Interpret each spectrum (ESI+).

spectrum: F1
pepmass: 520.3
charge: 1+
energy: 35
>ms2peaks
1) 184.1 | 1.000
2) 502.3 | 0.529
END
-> Best ion formula, uncertain: C26H51NO7P+. A better scan would help confirm this. Confidence 0.69. Observed at 39.0 min.

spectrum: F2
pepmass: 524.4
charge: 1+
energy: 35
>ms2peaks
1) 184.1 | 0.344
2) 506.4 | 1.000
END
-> The ion is C26H55NO7P+. A better scan would help confirm this. Observed at 39.0 min.

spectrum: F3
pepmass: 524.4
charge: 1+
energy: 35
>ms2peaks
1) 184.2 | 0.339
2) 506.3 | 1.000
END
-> The ion is C26H55NO7P+. A better scan would help confirm this. Observed at 39.0 min.

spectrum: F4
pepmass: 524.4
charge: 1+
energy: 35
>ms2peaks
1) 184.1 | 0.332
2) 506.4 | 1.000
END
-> The ion is C26H55NO7P+. A better scan would help confirm this. Observed at 39.1 min.

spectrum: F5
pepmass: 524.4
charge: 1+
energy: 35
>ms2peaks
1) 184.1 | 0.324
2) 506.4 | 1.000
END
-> The ion is C26H55NO7P+. A better scan would help confirm this. Observed at 39.1 min.

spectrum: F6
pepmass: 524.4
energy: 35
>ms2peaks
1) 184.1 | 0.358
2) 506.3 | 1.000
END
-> The ion is C26H55NO7P+. A better scan would help confirm this. Observed at 39.1 min.

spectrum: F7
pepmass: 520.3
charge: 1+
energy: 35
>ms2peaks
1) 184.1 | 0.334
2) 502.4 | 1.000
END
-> Best ion formula, uncertain: C26H51NO7P+. A better scan would help confirm this. Observed at 39.5 min.

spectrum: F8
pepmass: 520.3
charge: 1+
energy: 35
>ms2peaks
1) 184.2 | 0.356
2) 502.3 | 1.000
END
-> Best ion formula, uncertain: C26H51NO7P+. A better scan would help confirm this. Observed at 39.5 min.

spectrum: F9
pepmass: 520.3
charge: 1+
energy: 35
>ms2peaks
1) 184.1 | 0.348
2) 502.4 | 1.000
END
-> Best ion formula, uncertain: C26H51NO7P+. A better scan would help confirm this. Observed at 39.6 min.

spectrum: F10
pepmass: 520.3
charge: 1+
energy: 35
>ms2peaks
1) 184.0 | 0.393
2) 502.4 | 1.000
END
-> Best ion formula, uncertain: C26H51NO7P+. A better scan would help confirm this. Observed at 39.6 min.

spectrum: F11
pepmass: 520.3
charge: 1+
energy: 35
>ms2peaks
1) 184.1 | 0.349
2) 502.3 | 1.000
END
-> Best ion formula, uncertain: C26H51NO7P+. A better scan would help confirm this. Observed at 39.6 min.

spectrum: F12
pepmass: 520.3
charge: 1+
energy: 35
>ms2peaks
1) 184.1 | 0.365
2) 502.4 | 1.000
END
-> Best ion formula, uncertain: C26H51NO7P+. A better scan would help confirm this. Observed at 39.7 min.

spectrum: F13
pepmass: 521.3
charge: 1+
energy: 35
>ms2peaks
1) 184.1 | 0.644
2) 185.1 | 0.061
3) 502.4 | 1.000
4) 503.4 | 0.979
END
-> Best ion formula, uncertain: C26H51NO7P+. What was isolated is the M+1 isotope of that ion. Observed at 39.7 min.

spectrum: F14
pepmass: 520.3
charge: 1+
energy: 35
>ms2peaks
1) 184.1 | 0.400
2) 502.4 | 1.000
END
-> Best ion formula, uncertain: C26H51NO7P+. A better scan would help confirm this. Observed at 39.7 min.

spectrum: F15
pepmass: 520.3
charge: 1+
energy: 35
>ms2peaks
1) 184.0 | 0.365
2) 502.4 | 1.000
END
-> Best ion formula, uncertain: C26H51NO7P+. A better scan would help confirm this. Observed at 39.7 min.

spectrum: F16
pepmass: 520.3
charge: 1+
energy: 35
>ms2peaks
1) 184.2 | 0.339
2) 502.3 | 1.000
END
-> Best ion formula, uncertain: C26H51NO7P+. A better scan would help confirm this. Confidence 0.70. Observed at 39.7 min.

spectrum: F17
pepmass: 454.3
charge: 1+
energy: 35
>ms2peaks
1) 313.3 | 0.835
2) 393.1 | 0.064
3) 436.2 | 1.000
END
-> Best ion formula, uncertain: C21H45NO7P+. A better scan would help confirm this. Observed at 39.8 min.

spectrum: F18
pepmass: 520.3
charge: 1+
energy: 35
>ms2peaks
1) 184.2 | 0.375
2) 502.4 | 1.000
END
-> Best ion formula, uncertain: C26H51NO7P+. A better scan would help confirm this. Observed at 39.8 min.

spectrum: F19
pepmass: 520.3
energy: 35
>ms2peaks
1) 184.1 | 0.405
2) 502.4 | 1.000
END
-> Best ion formula, uncertain: C26H51NO7P+. A better scan would help confirm this. Observed at 39.9 min.

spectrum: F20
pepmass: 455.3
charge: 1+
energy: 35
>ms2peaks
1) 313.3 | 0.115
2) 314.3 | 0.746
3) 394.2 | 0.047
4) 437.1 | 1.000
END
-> Best ion formula, uncertain: C21H45NO7P+. What was isolated is the M+1 isotope of that ion. Observed at 39.9 min.

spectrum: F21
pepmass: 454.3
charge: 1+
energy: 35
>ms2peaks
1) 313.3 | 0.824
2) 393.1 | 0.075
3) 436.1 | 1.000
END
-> Best ion formula, uncertain: C21H45NO7P+. A better scan would help confirm this. Observed at 39.9 min.

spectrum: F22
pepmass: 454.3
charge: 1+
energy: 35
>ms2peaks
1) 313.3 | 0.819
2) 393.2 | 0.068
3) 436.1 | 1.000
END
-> Best ion formula, uncertain: C21H45NO7P+. A better scan would help confirm this. Observed at 40.0 min.

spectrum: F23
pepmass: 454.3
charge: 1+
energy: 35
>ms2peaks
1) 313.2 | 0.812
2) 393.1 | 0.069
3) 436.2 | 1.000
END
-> Best ion formula, uncertain: C21H45NO7P+. A better scan would help confirm this. Observed at 40.1 min.

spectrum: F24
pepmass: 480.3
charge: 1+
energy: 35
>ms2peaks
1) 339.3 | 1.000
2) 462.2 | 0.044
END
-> Best ion formula, uncertain: C23H47NO7P+. A better scan would help confirm this. Observed at 40.2 min.

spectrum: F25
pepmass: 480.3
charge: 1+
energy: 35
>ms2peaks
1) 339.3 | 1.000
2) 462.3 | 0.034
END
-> Best ion formula, uncertain: C23H47NO7P+. A better scan would help confirm this. Confidence 0.70. Observed at 40.3 min.

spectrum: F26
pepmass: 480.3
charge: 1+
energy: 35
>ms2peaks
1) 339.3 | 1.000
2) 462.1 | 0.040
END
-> Best ion formula, uncertain: C23H47NO7P+. A better scan would help confirm this. Confidence 0.70. Observed at 40.3 min.

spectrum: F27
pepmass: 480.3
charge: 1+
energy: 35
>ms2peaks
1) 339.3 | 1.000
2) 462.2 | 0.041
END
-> Best ion formula, uncertain: C23H47NO7P+. A better scan would help confirm this. Confidence 0.70. Observed at 40.3 min.

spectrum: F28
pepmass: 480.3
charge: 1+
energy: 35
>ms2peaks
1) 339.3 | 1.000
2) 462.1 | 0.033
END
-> Best ion formula, uncertain: C23H47NO7P+. A better scan would help confirm this. Confidence 0.70. Observed at 40.3 min.

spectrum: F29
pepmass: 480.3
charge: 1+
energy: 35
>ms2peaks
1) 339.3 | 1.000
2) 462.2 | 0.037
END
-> Best ion formula, uncertain: C23H47NO7P+. A better scan would help confirm this. Confidence 0.70. Observed at 40.4 min.

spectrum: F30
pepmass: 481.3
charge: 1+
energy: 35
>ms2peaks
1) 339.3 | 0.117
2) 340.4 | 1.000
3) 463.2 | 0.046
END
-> Best ion formula, uncertain: C23H47NO7P+. What was isolated is the M+1 isotope of that ion. Observed at 40.4 min.

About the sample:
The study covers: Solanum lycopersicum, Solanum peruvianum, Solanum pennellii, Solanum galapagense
Mass spectrometer: LTQ-FT (Thermo Fisher Scientific)
Run details: organism: Solanum pimpinellifolium; tissue: fruit; cultivar: LA1589
Project: Comparison of fruit metabolites among tomato varieties 2
